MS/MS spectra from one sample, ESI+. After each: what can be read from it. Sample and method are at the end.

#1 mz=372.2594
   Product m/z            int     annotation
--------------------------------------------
        59.049            133
        87.044            857      C4H7O2+
        89.059           9999      C4H9O2+
        90.063            120
       103.039           4606      C4H7O3+
       103.075            394
       107.070            835     C4H11O3+
       121.085            165
       131.070            371
       133.086           8378     C6H13O3+
       134.090            118
       147.065            715     C6H11O4+
       151.097            261
       163.097            276
       177.112           1221     C8H17O4+
       191.091            143
       195.123            177
       207.123            127
       221.140            131
       239.149            200
       283.175            280
       327.201            457    C14H31O8+
       329.192            164
       355.076            106
ID: C16H38NO8+; most likely C16H34O8 as [M+NH4]+. No structure assigned. Confidence 0.82. Eluted at 268 s.
Possible structures for C16H34O8 [M+NH4]+ (probability): CCOCCOCCOCCOCCOCCOCCOCCO: 0.13 | other: 0.87

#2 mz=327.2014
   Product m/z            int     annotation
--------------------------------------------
        87.044            292
        89.059           9999      C4H9O2+
        90.063            182
       107.070            660     C4H11O3+
       130.086            156
       133.086           4834     C6H13O3+
       134.089            127
       151.097            103
       153.070            272
       177.112            504     C8H17O4+
       229.101            127
       233.036            600
       251.046            249
ID: Tentatively heptaethylene glycol, OCCOCCOCCOCCOCCOCCOCCO (C14H30O8, [M+H]+). Confidence 0.57. Eluted at 270 s.
Possible structures for C14H30O8 [M+H]+ (probability): heptaethylene glycol, OCCOCCOCCOCCOCCOCCOCCO: 0.57 | other: 0.43

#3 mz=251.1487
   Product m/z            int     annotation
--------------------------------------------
        57.075            447
        59.049           8110       C3H7O+
        62.921            441
        67.912            503
        77.059            933      C3H9O2+
       107.029            478
       109.947            606
       117.054           9999      C5H9O3+
       123.080            969      C8H11O+
       135.064            625     C5H11O4+
       135.079           1178      C9H11O+
       149.023            595
       149.059            916      C9H9O2+
       151.075            875     C9H11O2+
       152.841            576
       159.178            475
       161.096            561     C11H13O+
       163.111            931
       173.132            583
       187.112           1008
       187.962            549
       191.106           1194
       193.048           1617
       193.086            538
       195.102            558
       205.122           2285
       206.099           1133
       217.228            626
       223.154            558    C10H23O5+
       224.091            632
       230.143            540
       233.117            929
       233.152           1089
       240.009            536
ID: C11H23O6+; most likely C11H22O6 as [M+H]+. No structure assigned. Confidence 0.81. Eluted at 346 s.
Possible structures for C11H22O6 [M+H]+ (probability): 2,3,4,5,6-pentamethoxyhexanal, COCC(OC)C(OC)C(OC)C(C=O)OC: 0.09 | 1-[2,2-bis(2-hydroxypropoxy)ethenoxy]propan-2-ol, CC(O)COC=C(OCC(C)O)OCC(C)O: 0.04 | other: 0.87

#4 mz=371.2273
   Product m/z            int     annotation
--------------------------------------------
        87.044            442      C4H7O2+
        89.059           9999 C4H9O2+ (piece *CCOCCO)
       107.070            664 C4H11O3+ (piece *OCCOCCO)
       130.086            121
       131.070            102
       133.086           4585 C6H13O3+ (piece *CCOCCOCCO)
       177.112            389
       329.193            110
ID: Likely Octaethylene glycol, OCCOCCOCCOCCOCCOCCOCCOCCO (C16H34O9, [M+H]+). Confidence 0.78. Eluted at 301 s.
Possible structures for C16H34O9 [M+H]+ (probability): Octaethylene glycol, OCCOCCOCCOCCOCCOCCOCCOCCO: 0.78 | other: 0.22

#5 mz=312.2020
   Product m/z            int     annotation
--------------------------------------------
        55.000            334
        56.890            377
        59.049            663       C3H7O+
        89.060           1388      C4H9O2+
        91.112            372
       103.038            852      C4H7O3+
       117.054           9999      C5H9O3+
       133.086           1936     C6H13O3+
       161.080            585     C7H13O4+
       177.112            371
       189.175            341
       243.060            363
       266.049            378
       267.141            682
       280.191            795
ID: C13H30NO7+; most likely C13H26O7 as [M+NH4]+. No structure assigned. Confidence 0.88. Eluted at 267 s.
Possible structures for C13H26O7 [M+NH4]+ (probability): CCOCCOCCOCCOCCOCC(=O)OC: 0.08 | CCOC(=O)CCOCCOCCOCCOCCO: 0.07 | other: 0.85

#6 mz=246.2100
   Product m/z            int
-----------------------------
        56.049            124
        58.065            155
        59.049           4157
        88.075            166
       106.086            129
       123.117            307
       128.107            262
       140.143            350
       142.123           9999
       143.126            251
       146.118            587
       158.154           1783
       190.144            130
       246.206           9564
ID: Unassigned. Eluted at 282 s.

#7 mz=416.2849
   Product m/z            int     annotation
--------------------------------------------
        59.049            113
        87.044            762      C4H7O2+
        89.059           9999      C4H9O2+
        90.063            286
       103.039           3276      C4H7O3+
       103.075            323
       107.070            830     C4H11O3+
       121.086            116
       130.086            118
       131.070            360
       133.086           8110     C6H13O3+
       134.089            450
       147.065            249
       151.096            112
       163.096            146
       177.112           1088     C8H17O4+
       195.122            120
       239.149            144
       327.201            110
       371.229            127
ID: C18H42NO9+; most likely C18H38O9 as [M+NH4]+. No structure assigned. Confidence 0.81. Eluted at 307 s.
Possible structures for C18H38O9 [M+NH4]+ (probability): 3,6,9,12,15,18,21,24-octaoxahexacosan-1-ol, CCOCCOCCOCCOCCOCCOCCOCCOCCO: 0.41 | other: 0.59

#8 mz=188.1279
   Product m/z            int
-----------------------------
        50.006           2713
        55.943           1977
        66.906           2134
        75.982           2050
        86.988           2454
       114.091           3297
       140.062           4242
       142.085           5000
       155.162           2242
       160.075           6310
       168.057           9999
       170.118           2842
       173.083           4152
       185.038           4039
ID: C9H18NO3+; most likely C9H17NO3 as [M+H]+. No structure assigned. Eluted at 331 s.

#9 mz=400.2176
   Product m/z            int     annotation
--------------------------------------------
        59.049            393
        62.056            248
        76.899            237
        87.044           2612      C4H7O2+
        89.059            534      C4H9O2+
       103.039           9999      C4H7O3+
       103.075           1218     C5H11O2+
       107.070            397
       121.085            428     C5H13O3+
       128.166            234
       131.070            887     C6H11O3+
       133.085            961     C6H13O3+
       147.065           1493     C6H11O4+
       147.102            351
       163.096            638     C7H15O4+
       165.920            225
       175.096            295
       180.175            244
       182.190            974     C12H24N+
       183.193            649
       191.091            400     C8H15O5+
       207.123            303
       257.185            270
       258.733            294
       356.736            260
ID: C16H34NO10+; most likely C16H30O10 as [M+NH4]+. No structure assigned. A better scan would help confirm this. Confidence 0.77. Eluted at 285 s.

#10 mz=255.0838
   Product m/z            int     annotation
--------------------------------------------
        59.049            111
        84.080            117
        96.894            109
       109.058            111
       118.029            116
       130.159            220
       139.000           1444    C4H4NaO4+
       139.073            250   C6H12NaO2+
       145.098            108
       149.098            124
       157.083           3393   C6H14NaO3+
       174.916            124
       193.195            119
       195.101            171
       197.838            132
       209.081            229
       219.121            435
       237.111            175
       255.084           9999    precursor
ID: C10H16NaO6+; most likely C10H16O6 as [M+Na]+. No structure assigned. A better scan would help confirm this. Confidence 0.93. Eluted at 250 s.
Possible structures for C10H16O6 [M+Na]+ (probability): 4-[2,2-bis(hydroxymethyl)butoxy]-4-oxobut-2-enoic acid, CCC(CO)(CO)COC(=O)C=CC(=O)O: 0.17 | other: 0.83

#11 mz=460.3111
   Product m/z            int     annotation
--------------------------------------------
        73.064            156
        87.044            618      C4H7O2+
        89.059           9999      C4H9O2+
        90.063            194
       103.038            299
       107.070            657     C4H11O3+
       124.075            294
       130.086            164
       131.070            251
       133.085           7509     C6H13O3+
       134.089            173
       140.107            131
       159.080            143
       166.122            392
       177.112            981     C8H17O4+
       208.132            215
       237.113            224
       442.258            210
ID: Tentatively PEG-10EO, CCOCCOCCOCCOCCOCCOCCOCCOCCOCCO (C20H42O10, [M+NH4]+). Class: Organooxygen compounds. Confidence 0.52. Eluted at 334 s.
Possible structures for C20H42O10 [M+NH4]+ (probability): PEG-10EO, CCOCCOCCOCCOCCOCCOCCOCCOCCOCCO: 0.52 | other: 0.48

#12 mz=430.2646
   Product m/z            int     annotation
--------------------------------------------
        61.942            330
        69.917            280
        82.037            292
        86.095            260
        87.044           2763      C4H7O2+
        89.059           5463      C4H9O2+
        89.115            292
       103.039           9999      C4H7O3+
       103.075            769     C5H11O2+
       106.922            251
       107.070            545     C4H11O3+
       121.153            269
       125.984            288
       126.101            265
       131.070           1947     C6H11O3+
       132.921            275
       133.086           5248     C6H13O3+
       133.110            260
       142.861            370
       147.064           1349     C6H11O4+
       172.160            284
       175.096            765     C8H15O4+
       177.112           1199     C8H17O4+
       223.955            289
       228.001            301
       277.281            319
       290.734            291
       333.701            315
       365.886            274
ID: Tentatively CCOC(=O)COCCOCCOCCOCCOCCOCCOCCO (C18H36O10, [M+NH4]+). Class: Carboxylic acids and derivatives. Confidence 0.69. Eluted at 303 s.
Possible structures for C18H36O10 [M+NH4]+ (probability): CCOC(=O)COCCOCCOCCOCCOCCOCCOCCO: 0.69 | COC(=O)CCOCCOCCOCCOCCOCCOCCOCCO: 0.05 | other: 0.26

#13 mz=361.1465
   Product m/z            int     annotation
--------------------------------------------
       124.087             88
       129.052            260   C4H10NaO3+
       155.067             58
       157.083            732   C6H14NaO3+
       183.099            119
       199.057           1279   C7H12NaO5+
       227.054            220
       227.088            701   C9H16NaO5+
       245.063           3418   C8H14NaO7+
       255.084            219  C10H16NaO6+
       273.094            431  C10H18NaO7+
       285.093             58
       361.146           9999    precursor
ID: C14H26NaO9+; most likely C14H26O9 as [M+Na]+. No structure assigned. Confidence 0.87. Eluted at 293 s.

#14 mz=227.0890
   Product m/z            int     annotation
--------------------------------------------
        53.014             52
        79.032             58
       100.112           1167
       114.008             56
       123.081             54
       155.068           1727   C6H12NaO3+
       157.204             59
       167.069            110     C9H11O3+
       181.086             57
       185.096             61
       199.110             66
       208.762             53
       209.059             90
       209.094             69
       209.165            416
       227.089           9999    precursor
ID: Best ion formula, uncertain: C9H16NaO5+. Confidence 0.77. Eluted at 243 s.

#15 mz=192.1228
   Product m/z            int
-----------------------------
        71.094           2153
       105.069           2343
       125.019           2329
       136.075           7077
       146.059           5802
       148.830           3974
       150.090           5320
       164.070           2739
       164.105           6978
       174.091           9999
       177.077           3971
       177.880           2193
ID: Best ion formula, uncertain: C8H18NO4+. A better scan would help confirm this. Eluted at 295 s.

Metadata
Source given for the study: environmental samples
Acquired on: Q Exactive
Preparation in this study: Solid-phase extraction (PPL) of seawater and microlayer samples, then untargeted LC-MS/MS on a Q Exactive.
Extract: solid-phase extraction (PPL)
Material: filter
Setting: seaspray mesocosm
Data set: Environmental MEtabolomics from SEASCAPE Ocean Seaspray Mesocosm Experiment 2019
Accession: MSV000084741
